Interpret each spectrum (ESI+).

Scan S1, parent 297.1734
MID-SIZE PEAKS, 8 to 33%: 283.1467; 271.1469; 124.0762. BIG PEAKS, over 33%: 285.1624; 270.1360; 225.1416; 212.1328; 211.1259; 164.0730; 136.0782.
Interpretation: By mass alone: 124.0762 C7H10NO+. It comes off at 4.2 min.

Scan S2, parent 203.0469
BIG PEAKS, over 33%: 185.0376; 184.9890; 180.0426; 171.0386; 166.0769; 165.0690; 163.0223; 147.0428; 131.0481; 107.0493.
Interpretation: Ion formula probably C9H12ClO3+. Much of the strong signal is not assigned to this ion. It comes off at 3.7 min.

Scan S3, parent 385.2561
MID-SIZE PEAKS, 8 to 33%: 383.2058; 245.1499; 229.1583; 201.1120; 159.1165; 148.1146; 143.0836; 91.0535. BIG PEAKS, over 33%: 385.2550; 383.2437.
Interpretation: By mass alone: 159.1165 C12H15+, 91.0535 C7H7+. It comes off at 4.4 min.

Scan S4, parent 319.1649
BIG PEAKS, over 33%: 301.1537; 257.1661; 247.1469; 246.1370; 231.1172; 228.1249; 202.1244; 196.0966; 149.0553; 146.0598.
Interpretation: Ion formula probably C17H23N2O4+. It comes off at 3.5 min.

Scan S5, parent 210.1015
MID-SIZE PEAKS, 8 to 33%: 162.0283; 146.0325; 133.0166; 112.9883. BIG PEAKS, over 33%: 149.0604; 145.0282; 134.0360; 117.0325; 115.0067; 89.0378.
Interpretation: By mass alone: 89.0378 C7H5+. It comes off at 4.3 min.

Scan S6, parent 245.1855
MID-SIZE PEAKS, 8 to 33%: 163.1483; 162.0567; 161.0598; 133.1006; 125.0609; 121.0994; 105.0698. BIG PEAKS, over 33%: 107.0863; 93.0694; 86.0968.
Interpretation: By mass alone: 93.0694 C7H9+, 86.0968 C5H12N+. It comes off at 3.4 min.

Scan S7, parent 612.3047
SMALL PEAKS, up to 8%: 610.2841; 524.2164 [C29H31N3NaO5+ (loss of C5H12O)]; 367.2198 [C17H32N2NaO5+]; 366.1494 [C25H20NO2+]; 365.1603 [C23H22N2NaO+]; 351.1523 [C15H24N2NaO6+]; 202.0819 [C7H12N3O4+]; 137.0621; 110.0727. BIG PEAKS, over 33%: 612.3044 [precursor].
Interpretation: Ion C34H43N3NaO6+, likely [M+Na]+ of C34H43N3O6; structure open. This ion alone may not settle the call. It comes off at 4.3 min.

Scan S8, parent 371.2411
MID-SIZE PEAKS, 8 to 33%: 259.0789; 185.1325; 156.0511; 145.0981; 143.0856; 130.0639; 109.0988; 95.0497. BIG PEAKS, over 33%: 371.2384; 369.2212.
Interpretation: By mass alone: 143.0856 C11H11+, 95.0497 C6H7O+. It comes off at 4.0 min.

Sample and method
Sample origin: Mus musculus
Instrument: maXis
Material: feces
Treatment: 6SL in drinking water
Time: day after treatment: d17
Method: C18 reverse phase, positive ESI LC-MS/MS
Treatment stage: Post-treatment
